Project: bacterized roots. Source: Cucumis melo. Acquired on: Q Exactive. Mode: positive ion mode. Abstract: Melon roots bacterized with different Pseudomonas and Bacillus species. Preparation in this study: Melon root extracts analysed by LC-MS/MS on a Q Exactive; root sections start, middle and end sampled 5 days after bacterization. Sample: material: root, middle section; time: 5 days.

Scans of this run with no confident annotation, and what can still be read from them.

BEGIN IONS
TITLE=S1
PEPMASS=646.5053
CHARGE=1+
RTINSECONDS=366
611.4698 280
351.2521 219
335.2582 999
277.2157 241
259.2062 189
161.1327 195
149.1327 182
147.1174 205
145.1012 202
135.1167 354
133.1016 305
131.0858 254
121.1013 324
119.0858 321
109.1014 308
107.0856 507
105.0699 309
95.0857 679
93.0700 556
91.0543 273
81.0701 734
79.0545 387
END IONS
Best ion formula, uncertain: C39H68NO6+.
Fragment ions: 611.4698: C39H63O5+ (loss of H2O + NH3); 351.2521: C21H35O4+; 335.2582: C21H35O3+; 277.2157: C18H29O2+; 259.2062: C18H27O+; 161.1327: C12H17+; 149.1327: C11H17+; 147.1174: C11H15+; 145.1012: C11H13+; 135.1167: C10H15+; 133.1016: C10H13+; 131.0858: C10H11+; 119.0858: C9H11+; 109.1014: C8H13+; 107.0856: C8H11+; 105.0699: C8H9+; 95.0857: C7H11+; 93.0700: C7H9+; 91.0543: C7H7+; 81.0701: C6H9+; 79.0545: C6H7+

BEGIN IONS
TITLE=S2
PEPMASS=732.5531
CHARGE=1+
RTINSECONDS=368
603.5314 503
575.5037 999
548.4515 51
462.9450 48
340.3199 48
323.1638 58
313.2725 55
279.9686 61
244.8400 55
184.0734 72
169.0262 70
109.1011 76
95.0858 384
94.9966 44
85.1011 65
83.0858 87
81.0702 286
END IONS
Likely formula C40H75O8P ([M+NH4]+, ion C40H79NO8P+).
Fragment ions: 575.5037: C37H67O4+; 340.3199: C21H42NO2+; 313.2725: C19H37O3+; 184.0734: C5H15NO4P+; 169.0262: C4H10O5P+; 109.1011: C8H13+; 95.0858: C7H11+; 94.9966: CH3O5+; 85.1011: C6H13+; 83.0858: C6H11+; 81.0702: C6H9+
Candidates for C40H75O8P [M+NH4]+, with the chance of each: 0.30 CCCCCC=CCC=CCCCCCCCC(=O)OC(COC(=O)CCCCCCCCCCCCCCC)COP(=O)(O)OCCC; 0.15 CCCCCC=CCC=CCCCCCCCCCC(=O)OC(COC(=O)CCCCCCCCCCCCCCC)COP(=O)(O)OC; 0.12 CCCCCCCCC=CCCCCCCCC(=O)OCC(COP(=O)(O)OC)OC(=O)CCCCCCCC=CCCCCCCCC; 0.43 not listed

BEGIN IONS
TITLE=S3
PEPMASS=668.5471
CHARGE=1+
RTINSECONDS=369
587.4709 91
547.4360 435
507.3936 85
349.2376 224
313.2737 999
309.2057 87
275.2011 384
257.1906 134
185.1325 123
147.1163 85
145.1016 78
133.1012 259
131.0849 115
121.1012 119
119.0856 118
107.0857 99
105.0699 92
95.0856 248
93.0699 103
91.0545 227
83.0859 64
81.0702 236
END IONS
Best ion formula, uncertain: C39H74NO7+.
Fragment ions: 349.2376: C21H33O4+; 313.2737: C19H37O3+; 309.2057: C18H29O4+; 275.2011: C18H27O2+; 257.1906: C18H25O+; 185.1325: C14H17+; 147.1163: C11H15+; 145.1016: C11H13+; 133.1012: C10H13+; 131.0849: C10H11+; 119.0856: C9H11+; 107.0857: C8H11+; 105.0699: C8H9+; 95.0856: C7H11+; 93.0699: C7H9+; 91.0545: C7H7+; 83.0859: C6H11+; 81.0702: C6H9+

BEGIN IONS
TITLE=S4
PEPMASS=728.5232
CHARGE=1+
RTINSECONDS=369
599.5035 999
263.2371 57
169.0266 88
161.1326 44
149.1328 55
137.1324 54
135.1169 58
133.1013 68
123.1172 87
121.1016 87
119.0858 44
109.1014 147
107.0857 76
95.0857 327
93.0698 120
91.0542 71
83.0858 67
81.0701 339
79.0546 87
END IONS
[M+NH4]+ of C40H71O8P; probably CCCCCC=CCC=CCCCCCCCC(=O)OCC(COP(=O)(O)OC)OC(=O)CCCCCCCC=CCC=CCCCCC or a near isomer. Likely class: Glycerophospholipids.
Fragment ions: 599.5035: C39H67O4+; 263.2371: C18H31O+; 169.0266: C4H10O5P+; 161.1326: C12H17+; 149.1328: C11H17+; 137.1324: C10H17+; 135.1169: C10H15+; 133.1013: C10H13+; 123.1172: C9H15+; 119.0858: C9H11+; 109.1014: C8H13+; 107.0857: C8H11+; 95.0857: C7H11+; 93.0698: C7H9+; 91.0542: C7H7+; 83.0858: C6H11+; 81.0701: C6H9+; 79.0546: C6H7+
Candidates for C40H71O8P [M+NH4]+, with the chance of each: 0.74 CCCCCC=CCC=CCCCCCCCC(=O)OCC(COP(=O)(O)OC)OC(=O)CCCCCCCC=CCC=CCCCCC; 0.03 CCC=CCC=CCC=CCCCCCCCCCC(=O)OC(COC(=O)CCCCCCCC=CCCCCCC)COP(=O)(O)OC; 0.23 not listed

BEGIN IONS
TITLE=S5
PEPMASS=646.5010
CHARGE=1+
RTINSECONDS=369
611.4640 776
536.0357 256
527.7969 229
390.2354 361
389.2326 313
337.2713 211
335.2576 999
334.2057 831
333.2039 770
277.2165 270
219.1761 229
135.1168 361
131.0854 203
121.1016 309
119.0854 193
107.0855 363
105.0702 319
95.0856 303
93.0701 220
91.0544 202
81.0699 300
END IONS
Best ion formula, uncertain: C39H68NO6+.
Fragment ions: 389.2326: C23H33O5+; 335.2576: C21H35O3+; 277.2165: C18H29O2+; 135.1168: C10H15+; 131.0854: C10H11+; 119.0854: C9H11+; 107.0855: C8H11+; 105.0702: C8H9+; 95.0856: C7H11+; 93.0701: C7H9+; 91.0544: C7H7+; 81.0699: C6H9+

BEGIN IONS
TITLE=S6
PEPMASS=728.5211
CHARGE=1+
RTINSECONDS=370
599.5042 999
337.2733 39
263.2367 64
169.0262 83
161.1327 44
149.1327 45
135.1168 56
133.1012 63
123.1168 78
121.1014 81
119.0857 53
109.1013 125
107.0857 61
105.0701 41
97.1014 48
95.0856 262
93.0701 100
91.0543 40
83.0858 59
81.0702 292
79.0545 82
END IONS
[M+NH4]+ of C40H71O8P; probably CCCCCC=CCC=CCCCCCCCC(=O)OCC(COP(=O)(O)OC)OC(=O)CCCCCCCC=CCC=CCCCCC or a near isomer.
Fragment ions: 599.5042: C39H67O4+; 263.2367: C18H31O+; 169.0262: C4H10O5P+; 161.1327: C12H17+; 149.1327: C11H17+; 135.1168: C10H15+; 133.1012: C10H13+; 123.1168: C9H15+; 119.0857: C9H11+; 109.1013: C8H13+; 107.0857: C8H11+; 105.0701: C8H9+; 97.1014: C7H13+; 95.0856: C7H11+; 93.0701: C7H9+; 91.0543: C7H7+; 83.0858: C6H11+; 81.0702: C6H9+; 79.0545: C6H7+
Candidates for C40H71O8P [M+NH4]+, with the chance of each: 0.74 CCCCCC=CCC=CCCCCCCCC(=O)OCC(COP(=O)(O)OC)OC(=O)CCCCCCCC=CCC=CCCCCC; 0.03 CCC=CCC=CCC=CCCCCCCCCCC(=O)OC(COC(=O)CCCCCCCC=CCCCCCC)COP(=O)(O)OC; 0.23 not listed

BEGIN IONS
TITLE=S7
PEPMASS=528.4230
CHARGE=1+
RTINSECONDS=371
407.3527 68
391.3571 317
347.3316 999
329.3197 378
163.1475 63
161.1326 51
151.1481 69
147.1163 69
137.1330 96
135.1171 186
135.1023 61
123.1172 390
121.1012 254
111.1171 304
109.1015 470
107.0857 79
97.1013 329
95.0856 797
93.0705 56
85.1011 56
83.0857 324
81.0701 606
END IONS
Low-mass fragments fit 163.1475 C12H19+, 161.1326 C12H17+, 151.1481 C11H19+, 147.1163 C11H15+, 137.1330 C10H17+, 135.1171 C10H15+, 135.1023 C6H15O3+, 123.1172 C9H15+, 111.1171 C8H15+, 109.1015 C8H13+, 107.0857 C8H11+, 97.1013 C7H13+, 95.0856 C7H11+, 93.0705 C7H9+, 85.1011 C6H13+, 83.0857 C6H11+, 81.0701 C6H9+.

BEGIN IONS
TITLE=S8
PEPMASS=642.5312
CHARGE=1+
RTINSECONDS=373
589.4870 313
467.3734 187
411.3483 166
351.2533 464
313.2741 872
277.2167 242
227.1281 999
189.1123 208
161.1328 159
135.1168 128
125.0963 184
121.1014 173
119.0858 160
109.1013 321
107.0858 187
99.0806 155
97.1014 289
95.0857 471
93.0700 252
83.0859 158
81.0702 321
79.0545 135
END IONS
Likely formula C37H68O7 ([M+NH4]+, ion C37H72NO7+).
Fragment ions: 467.3734: C28H51O5+; 411.3483: C25H47O4+; 351.2533: C21H35O4+; 313.2741: C19H37O3+; 277.2167: C18H29O2+; 227.1281: C12H19O4+; 189.1123: C9H17O4+; 161.1328: C12H17+; 135.1168: C10H15+; 125.0963: C8H13O+; 119.0858: C9H11+; 109.1013: C8H13+; 107.0858: C8H11+; 99.0806: C6H11O+; 97.1014: C7H13+; 95.0857: C7H11+; 93.0700: C7H9+; 83.0859: C6H11+; 81.0702: C6H9+; 79.0545: C6H7+

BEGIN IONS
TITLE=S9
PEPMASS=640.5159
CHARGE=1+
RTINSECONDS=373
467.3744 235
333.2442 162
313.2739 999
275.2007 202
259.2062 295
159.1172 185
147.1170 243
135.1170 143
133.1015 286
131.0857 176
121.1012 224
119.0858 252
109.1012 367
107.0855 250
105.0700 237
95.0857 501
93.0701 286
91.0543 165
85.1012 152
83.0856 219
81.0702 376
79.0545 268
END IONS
Best ion formula, uncertain: C37H70NO7+.
Fragment ions: 467.3744: C28H51O5+; 333.2442: C21H33O3+; 313.2739: C19H37O3+; 275.2007: C18H27O2+; 259.2062: C18H27O+; 159.1172: C12H15+; 147.1170: C11H15+; 135.1170: C10H15+; 133.1015: C10H13+; 131.0857: C10H11+; 119.0858: C9H11+; 109.1012: C8H13+; 107.0855: C8H11+; 105.0700: C8H9+; 95.0857: C7H11+; 93.0701: C7H9+; 91.0543: C7H7+; 85.1012: C6H13+; 83.0856: C6H11+; 81.0702: C6H9+; 79.0545: C6H7+

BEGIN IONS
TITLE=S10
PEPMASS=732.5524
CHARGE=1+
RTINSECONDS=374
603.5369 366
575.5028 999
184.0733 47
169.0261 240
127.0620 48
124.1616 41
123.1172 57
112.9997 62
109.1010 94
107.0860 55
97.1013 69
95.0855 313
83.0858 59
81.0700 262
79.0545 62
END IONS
Likely formula C40H75O8P ([M+NH4]+, ion C40H79NO8P+). Likely class: Glycerophospholipids.
Fragment ions: 603.5369: C39H71O4+; 575.5028: C37H67O4+; 184.0733: C5H15NO4P+; 169.0261: C4H10O5P+; 123.1172: C9H15+; 112.9997: CH6O4P+; 109.1010: C8H13+; 107.0860: C8H11+; 97.1013: C7H13+; 95.0855: C7H11+; 83.0858: C6H11+; 81.0700: C6H9+; 79.0545: C6H7+
Candidates for C40H75O8P [M+NH4]+, with the chance of each: 0.30 CCCCCC=CCC=CCCCCCCCC(=O)OC(COC(=O)CCCCCCCCCCCCCCC)COP(=O)(O)OCCC; 0.15 CCCCCC=CCC=CCCCCCCCCCC(=O)OC(COC(=O)CCCCCCCCCCCCCCC)COP(=O)(O)OC; 0.12 CCCCCCCCC=CCCCCCCCC(=O)OCC(COP(=O)(O)OC)OC(=O)CCCCCCCC=CCCCCCCCC; 0.43 not listed

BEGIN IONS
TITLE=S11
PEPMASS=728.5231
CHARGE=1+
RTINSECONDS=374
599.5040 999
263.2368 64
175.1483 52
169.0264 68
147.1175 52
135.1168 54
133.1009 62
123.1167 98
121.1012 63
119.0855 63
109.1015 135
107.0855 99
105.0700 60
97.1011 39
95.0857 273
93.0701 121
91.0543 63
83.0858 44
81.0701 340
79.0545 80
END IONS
[M+NH4]+ of C40H71O8P; probably CCCCCC=CCC=CCCCCCCCC(=O)OCC(COP(=O)(O)OC)OC(=O)CCCCCCCC=CCC=CCCCCC or a near isomer.
Fragment ions: 599.5040: C39H67O4+; 263.2368: C18H31O+; 175.1483: C13H19+; 169.0264: C4H10O5P+; 147.1175: C11H15+; 135.1168: C10H15+; 133.1009: C10H13+; 123.1167: C9H15+; 119.0855: C9H11+; 109.1015: C8H13+; 107.0855: C8H11+; 105.0700: C8H9+; 95.0857: C7H11+; 93.0701: C7H9+; 91.0543: C7H7+; 83.0858: C6H11+; 81.0701: C6H9+; 79.0545: C6H7+
Candidates for C40H71O8P [M+NH4]+, with the chance of each: 0.74 CCCCCC=CCC=CCCCCCCCC(=O)OCC(COP(=O)(O)OC)OC(=O)CCCCCCCC=CCC=CCCCCC; 0.03 CCC=CCC=CCC=CCCCCCCCCCC(=O)OC(COC(=O)CCCCCCCC=CCCCCCC)COP(=O)(O)OC; 0.23 not listed

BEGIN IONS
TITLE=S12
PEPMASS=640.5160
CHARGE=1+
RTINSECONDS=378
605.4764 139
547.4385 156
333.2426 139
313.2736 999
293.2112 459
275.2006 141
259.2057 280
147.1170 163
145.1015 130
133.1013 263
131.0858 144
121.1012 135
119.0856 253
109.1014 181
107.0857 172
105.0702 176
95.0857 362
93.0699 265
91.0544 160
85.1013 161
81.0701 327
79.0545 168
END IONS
Best ion formula, uncertain: C37H70NO7+.
Fragment ions: 605.4764: C37H65O6+ (loss of H2O + NH3); 547.4385: C34H59O5+ (loss of C3H11NO2); 333.2426: C21H33O3+; 313.2736: C19H37O3+; 293.2112: C18H29O3+; 275.2006: C18H27O2+; 259.2057: C18H27O+; 147.1170: C11H15+; 145.1015: C11H13+; 133.1013: C10H13+; 131.0858: C10H11+; 119.0856: C9H11+; 109.1014: C8H13+; 107.0857: C8H11+; 105.0702: C8H9+; 95.0857: C7H11+; 93.0699: C7H9+; 91.0544: C7H7+; 85.1013: C6H13+; 81.0701: C6H9+; 79.0545: C6H7+

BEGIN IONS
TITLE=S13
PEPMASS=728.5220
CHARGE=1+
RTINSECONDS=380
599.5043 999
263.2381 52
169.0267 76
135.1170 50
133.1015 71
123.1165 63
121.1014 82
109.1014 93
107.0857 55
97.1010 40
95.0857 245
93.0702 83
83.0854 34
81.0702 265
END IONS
[M+NH4]+ of C40H71O8P; probably CCCCCC=CCC=CCCCCCCCC(=O)OCC(COP(=O)(O)OC)OC(=O)CCCCCCCC=CCC=CCCCCC or a near isomer.
Fragment ions: 599.5043: C39H67O4+; 263.2381: C18H31O+; 169.0267: C4H10O5P+; 135.1170: C10H15+; 133.1015: C10H13+; 123.1165: C9H15+; 109.1014: C8H13+; 107.0857: C8H11+; 95.0857: C7H11+; 93.0702: C7H9+; 81.0702: C6H9+
Candidates for C40H71O8P [M+NH4]+, with the chance of each: 0.74 CCCCCC=CCC=CCCCCCCCC(=O)OCC(COP(=O)(O)OC)OC(=O)CCCCCCCC=CCC=CCCCCC; 0.03 CCC=CCC=CCC=CCCCCCCCCCC(=O)OC(COC(=O)CCCCCCCC=CCCCCCC)COP(=O)(O)OC; 0.23 not listed

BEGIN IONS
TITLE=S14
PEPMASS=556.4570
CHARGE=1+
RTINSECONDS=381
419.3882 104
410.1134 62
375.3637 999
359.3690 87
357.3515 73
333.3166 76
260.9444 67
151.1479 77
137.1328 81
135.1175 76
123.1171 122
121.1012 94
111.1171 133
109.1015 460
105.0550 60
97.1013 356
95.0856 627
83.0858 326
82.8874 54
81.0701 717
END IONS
Best ion formula, uncertain: C32H62NO6+. The call may need more than this one scan.
Fragment ions: 419.3882: C28H51O2+; 375.3637: C26H47O+; 359.3690: C26H47+; 333.3166: C23H41O+; 151.1479: C11H19+; 137.1328: C10H17+; 135.1175: C10H15+; 123.1171: C9H15+; 111.1171: C8H15+; 109.1015: C8H13+; 105.0550: C4H9O3+; 97.1013: C7H13+; 95.0856: C7H11+; 83.0858: C6H11+; 81.0701: C6H9+

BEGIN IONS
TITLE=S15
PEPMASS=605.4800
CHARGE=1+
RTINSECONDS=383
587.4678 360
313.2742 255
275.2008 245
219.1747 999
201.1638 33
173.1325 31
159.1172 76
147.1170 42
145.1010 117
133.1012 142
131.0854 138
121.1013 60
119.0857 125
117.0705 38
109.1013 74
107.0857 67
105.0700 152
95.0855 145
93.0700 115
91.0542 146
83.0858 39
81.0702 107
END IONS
Best ion formula, uncertain: C37H65O6+.
Fragment ions: 587.4678: C37H63O5+ (loss of H2O); 313.2742: C19H37O3+; 275.2008: C18H27O2+; 219.1747: C15H23O+; 159.1172: C12H15+; 147.1170: C11H15+; 145.1010: C11H13+; 133.1012: C10H13+; 131.0854: C10H11+; 119.0857: C9H11+; 109.1013: C8H13+; 107.0857: C8H11+; 105.0700: C8H9+; 95.0855: C7H11+; 93.0700: C7H9+; 91.0542: C7H7+; 81.0702: C6H9+

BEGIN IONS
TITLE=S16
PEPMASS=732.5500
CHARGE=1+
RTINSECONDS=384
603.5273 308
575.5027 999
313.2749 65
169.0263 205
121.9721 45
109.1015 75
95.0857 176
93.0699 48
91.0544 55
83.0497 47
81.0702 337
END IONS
Best ion formula, uncertain: C40H77NO8P+. What was isolated is the M+2 isotope of that ion.

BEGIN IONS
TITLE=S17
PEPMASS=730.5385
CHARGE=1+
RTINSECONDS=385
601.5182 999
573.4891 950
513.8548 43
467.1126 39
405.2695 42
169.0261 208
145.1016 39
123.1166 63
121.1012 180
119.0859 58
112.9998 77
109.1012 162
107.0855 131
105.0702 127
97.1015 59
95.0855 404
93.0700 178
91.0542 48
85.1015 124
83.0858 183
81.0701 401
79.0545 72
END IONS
Likely formula C40H73O8P ([M+NH4]+, ion C40H77NO8P+). Likely class: Glycerophospholipids.
Fragment ions: 601.5182: C39H69O4+; 573.4891: C37H65O4+; 169.0261: C4H10O5P+; 123.1166: C9H15+; 119.0859: C9H11+; 112.9998: CH6O4P+; 109.1012: C8H13+; 107.0855: C8H11+; 105.0702: C8H9+; 97.1015: C7H13+; 95.0855: C7H11+; 93.0700: C7H9+; 91.0542: C7H7+; 85.1015: C6H13+; 83.0858: C6H11+; 81.0701: C6H9+; 79.0545: C6H7+
Candidates for C40H73O8P [M+NH4]+, with the chance of each: 0.10 CCC=CCC=CCC=CCCCCCCCCCC(=O)OC(COC(=O)CCCCCCCCCCCCCCC)COP(=O)(O)OC; 0.05 CCC=CCC=CCC=CCCCCCCCC(=O)OC(COC(=O)CCCCCCCCCCCCCCC)COP(=O)(O)OCCC (in silico); 0.04 CCC=CCC=CCC=CCCCCCCCC(=O)OC(COC(=O)CCCCCCCCCCCCCCCCC)COP(=O)(O)OC; 0.81 not listed

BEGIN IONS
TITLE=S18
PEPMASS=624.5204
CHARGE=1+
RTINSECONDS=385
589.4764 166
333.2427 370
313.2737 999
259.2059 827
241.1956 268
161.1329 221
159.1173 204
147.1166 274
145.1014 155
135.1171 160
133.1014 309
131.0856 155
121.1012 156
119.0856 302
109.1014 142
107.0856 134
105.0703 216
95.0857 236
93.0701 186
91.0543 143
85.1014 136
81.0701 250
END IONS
Best ion formula, uncertain: C37H70NO6+.
Fragment ions: 333.2427: C21H33O3+; 313.2737: C19H37O3+; 259.2059: C18H27O+; 241.1956: C18H25+; 161.1329: C12H17+; 159.1173: C12H15+; 147.1166: C11H15+; 145.1014: C11H13+; 135.1171: C10H15+; 133.1014: C10H13+; 131.0856: C10H11+; 119.0856: C9H11+; 109.1014: C8H13+; 107.0856: C8H11+; 105.0703: C8H9+; 95.0857: C7H11+; 93.0701: C7H9+; 91.0543: C7H7+; 85.1014: C6H13+; 81.0701: C6H9+

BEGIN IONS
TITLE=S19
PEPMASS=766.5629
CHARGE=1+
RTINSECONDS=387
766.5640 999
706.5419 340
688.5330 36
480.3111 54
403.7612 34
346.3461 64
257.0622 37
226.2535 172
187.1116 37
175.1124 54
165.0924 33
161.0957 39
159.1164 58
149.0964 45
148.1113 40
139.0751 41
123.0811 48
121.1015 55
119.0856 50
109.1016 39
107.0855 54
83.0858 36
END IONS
Losses from the precursor: C2H4O2 to 706.5419. Low-mass fragments fit 159.1164 C12H15+, 149.0964 C10H13O+, 148.1113 C10H14N+, 123.0811 C8H11O+, 119.0856 C9H11+, 109.1016 C8H13+, 107.0855 C8H11+, 83.0858 C6H11+.

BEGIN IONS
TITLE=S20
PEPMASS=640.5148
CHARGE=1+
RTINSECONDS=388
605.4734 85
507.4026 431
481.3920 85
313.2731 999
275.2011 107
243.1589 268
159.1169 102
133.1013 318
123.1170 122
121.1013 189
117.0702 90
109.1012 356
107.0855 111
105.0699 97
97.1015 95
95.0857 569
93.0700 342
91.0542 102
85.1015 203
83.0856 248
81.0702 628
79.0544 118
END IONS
Likely formula C37H66O7 ([M+NH4]+, ion C37H70NO7+).
Fragment ions: 507.4026: C31H55O5+; 313.2731: C19H37O3+; 275.2011: C18H27O2+; 243.1589: C13H23O4+; 159.1169: C12H15+; 133.1013: C10H13+; 123.1170: C9H15+; 117.0702: C9H9+; 109.1012: C8H13+; 107.0855: C8H11+; 105.0699: C8H9+; 97.1015: C7H13+; 95.0857: C7H11+; 93.0700: C7H9+; 91.0542: C7H7+; 85.1015: C6H13+; 83.0856: C6H11+; 81.0702: C6H9+; 79.0544: C6H7+

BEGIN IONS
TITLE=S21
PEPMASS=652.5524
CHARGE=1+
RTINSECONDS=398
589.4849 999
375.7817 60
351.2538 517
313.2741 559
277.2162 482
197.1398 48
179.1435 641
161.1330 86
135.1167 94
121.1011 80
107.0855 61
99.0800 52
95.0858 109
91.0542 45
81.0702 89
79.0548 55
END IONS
Likely formula C39H70O6 ([M+NH4]+, ion C39H74NO6+). Likely class: Glycerolipids.
Fragment ions: 589.4849: C37H65O5+ (loss of C2H9NO); 351.2538: C21H35O4+; 313.2741: C19H37O3+; 277.2162: C18H29O2+; 179.1435: C12H19O+; 161.1330: C12H17+; 135.1167: C10H15+; 107.0855: C8H11+; 99.0800: C6H11O+; 95.0858: C7H11+; 91.0542: C7H7+; 81.0702: C6H9+; 79.0548: C6H7+

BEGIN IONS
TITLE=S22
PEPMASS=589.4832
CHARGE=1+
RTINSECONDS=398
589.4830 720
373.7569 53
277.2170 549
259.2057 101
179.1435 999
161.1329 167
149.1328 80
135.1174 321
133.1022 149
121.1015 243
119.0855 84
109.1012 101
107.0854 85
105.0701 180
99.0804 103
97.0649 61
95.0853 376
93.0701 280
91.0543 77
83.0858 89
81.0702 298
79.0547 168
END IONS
Best ion formula, uncertain: C37H65O5+.
Fragment ions: 589.4830: C37H65O5+ precursor; 277.2170: C18H29O2+; 259.2057: C18H27O+; 179.1435: C12H19O+; 161.1329: C12H17+; 149.1328: C11H17+; 135.1174: C10H15+; 133.1022: C10H13+; 119.0855: C9H11+; 109.1012: C8H13+; 107.0854: C8H11+; 105.0701: C8H9+; 99.0804: C6H11O+; 97.0649: C6H9O+; 95.0853: C7H11+; 93.0701: C7H9+; 91.0543: C7H7+; 83.0858: C6H11+; 81.0702: C6H9+; 79.0547: C6H7+
